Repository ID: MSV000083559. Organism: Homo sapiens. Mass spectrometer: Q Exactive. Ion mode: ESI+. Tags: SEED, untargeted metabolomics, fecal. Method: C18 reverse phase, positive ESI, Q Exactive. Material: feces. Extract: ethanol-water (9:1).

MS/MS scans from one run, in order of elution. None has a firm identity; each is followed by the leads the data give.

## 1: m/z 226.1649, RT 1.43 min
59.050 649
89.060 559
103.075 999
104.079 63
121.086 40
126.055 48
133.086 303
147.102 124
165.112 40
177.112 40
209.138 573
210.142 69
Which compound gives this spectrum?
[M+NH4]+ of C9H20O5, probably COCCOCCOCCOCCO. Class: Organooxygen compounds. Confidence 0.81.
Peak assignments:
- 59.050 C3H7O+ (C6H17NO4 lost)
- 89.060 C4H9O2+ (C5H15NO3 lost)
- 103.075 C5H11O2+ (C4H13NO3 lost)
- 121.086 C5H13O3+ (C4H11NO2 lost)
- 147.102 C7H15O3+ (C2H9NO2 lost)
- 165.112 C7H17O4+ (C2H7NO lost)
- 209.138 C9H21O5+ (NH3 lost)
Chance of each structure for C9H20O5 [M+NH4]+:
- COCCOCCOCCOCCO, p=81%
- none of these, p=19%

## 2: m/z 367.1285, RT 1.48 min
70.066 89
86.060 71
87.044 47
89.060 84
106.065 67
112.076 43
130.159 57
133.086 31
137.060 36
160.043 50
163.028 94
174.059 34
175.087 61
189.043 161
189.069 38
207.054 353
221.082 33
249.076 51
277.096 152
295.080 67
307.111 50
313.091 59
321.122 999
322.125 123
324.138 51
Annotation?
Likely formula C20H18N2O5 ([M+H]+, ion C20H19N2O5+). Confidence 0.78.
Peak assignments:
- 70.066 C4H8N+
- 86.060 C4H8NO+
- 87.044 C4H7O2+
- 106.065 C7H8N+
- 112.076 C6H10NO+
- 175.087 C10H11N2O+ (C10H8O4 lost)
- 189.043 C10H7NO3+•
- 207.054 C10H9NO4+•
- 249.076 C13H13O5+ (C7H6N2 lost)
- 321.122 C19H17N2O3+ (CH2O2 lost)

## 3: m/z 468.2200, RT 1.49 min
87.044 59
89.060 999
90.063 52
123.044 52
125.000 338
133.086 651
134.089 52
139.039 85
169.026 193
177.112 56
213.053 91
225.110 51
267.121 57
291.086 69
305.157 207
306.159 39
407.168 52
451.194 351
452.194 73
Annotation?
Precursor loses NH3 to 451.194. By mass alone: 89.060 C4H9O2+, 87.044 C4H7O2+. Often a marker: 89.060 (polyethylene glycol unit); isomers are possible. Ranked ion formulas (unconfirmed): C21H35NNaO9+ (90% of fragment height).

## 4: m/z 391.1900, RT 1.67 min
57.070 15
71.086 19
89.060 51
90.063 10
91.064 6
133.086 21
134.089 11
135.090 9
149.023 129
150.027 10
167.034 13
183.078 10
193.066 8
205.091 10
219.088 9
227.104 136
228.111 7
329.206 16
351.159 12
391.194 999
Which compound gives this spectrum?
By mass alone: 89.060 C4H9O2+, 71.086 C5H11+, 57.070 C4H9+. Often a marker: 89.060 (polyethylene glycol unit); isomers are possible. Ranked ion formulas (unconfirmed): C17H31N2O6S+ (82% of fragment height).

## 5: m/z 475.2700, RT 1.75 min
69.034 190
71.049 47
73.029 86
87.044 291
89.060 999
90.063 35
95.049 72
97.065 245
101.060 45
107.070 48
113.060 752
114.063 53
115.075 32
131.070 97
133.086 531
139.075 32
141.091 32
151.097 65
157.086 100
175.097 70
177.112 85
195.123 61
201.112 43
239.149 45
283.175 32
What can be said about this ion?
Ranked ion formulas (unconfirmed): C27H39O7+ (97% of fragment height). Assuming C27H39O7+: fragment formulas: 239.149 C10H23O6+, 201.112 C10H17O4+, 195.123 C8H19O5+, 175.097 C8H15O4+, 157.086 C8H13O3+, 151.097 C6H15O4+, 131.070 C6H11O3+, 113.060 C6H9O2+, 107.070 C4H11O3+, 101.060 C5H9O2+, 97.065 C6H9O+, 95.049 C6H7O+, 87.044 C4H7O2+, 73.029 C3H5O2+, 71.049 C4H7O+, 69.034 C4H5O+.

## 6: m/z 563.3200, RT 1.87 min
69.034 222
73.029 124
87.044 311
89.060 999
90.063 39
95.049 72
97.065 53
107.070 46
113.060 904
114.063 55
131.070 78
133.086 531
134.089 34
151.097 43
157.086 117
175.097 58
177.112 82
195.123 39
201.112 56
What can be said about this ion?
Best ion formula, uncertain: C31H47O9+. Confidence 0.58.
Peak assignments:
- 69.034 C4H5O+
- 73.029 C3H5O2+
- 87.044 C4H7O2+
- 95.049 C6H7O+
- 97.065 C6H9O+
- 107.070 C4H11O3+
- 113.060 C6H9O2+
- 131.070 C6H11O3+
- 151.097 C6H15O4+
- 157.086 C8H13O3+
- 175.097 C8H15O4+
- 201.112 C10H17O4+
Chance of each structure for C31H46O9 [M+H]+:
- oleandrigenin monodigitoxoside, CC(=O)OC1CC2(O)C3CCC4CC(OC5CC(O)C(O)C(C)O5)CCC4(C)C3CCC2(C)C1C1=CC(=O)OC1, p=38%
- none of these, p=62%

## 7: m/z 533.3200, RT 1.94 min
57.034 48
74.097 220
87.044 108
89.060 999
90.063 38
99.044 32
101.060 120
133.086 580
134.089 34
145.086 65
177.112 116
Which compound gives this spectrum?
[M+H]+ of C23H48O13; a weak lead is OCCOCCOCCOCC(COCCOCCO)(COCCOCCO)COCCOCCO or something close to it. Confidence 0.50.
Peak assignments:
- 57.034 C3H5O+
- 87.044 C4H7O2+
- 89.060 C4H9O2+
- 101.060 C5H9O2+
- 145.086 C7H13O3+

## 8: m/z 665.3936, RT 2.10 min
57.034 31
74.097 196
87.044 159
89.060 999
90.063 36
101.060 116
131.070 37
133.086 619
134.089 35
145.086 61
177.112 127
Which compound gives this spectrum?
Best ion formula, uncertain: C29H61O16+. Confidence 0.56.
Peak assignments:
- 87.044 C4H7O2+
- 89.060 C4H9O2+
- 101.060 C5H9O2+
- 145.086 C7H13O3+
Chance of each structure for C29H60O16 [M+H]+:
- OCCOCCOCCOCCOCCOCCOCCOCC(O)COCCOCCOCCOCCOCCOCCO (in silico), p=5%
- OCCOCCOCCOCCOCCOCCOCCOCCOCCOCCOCCOCCOCCOCC(O)CO (in silico), p=3%
- OCCOCCOCCOCCOCCOCCOCCOCOCCOCCOCCOCCOCCOCCOCCO (in silico), p=3%
- none of these, p=89%
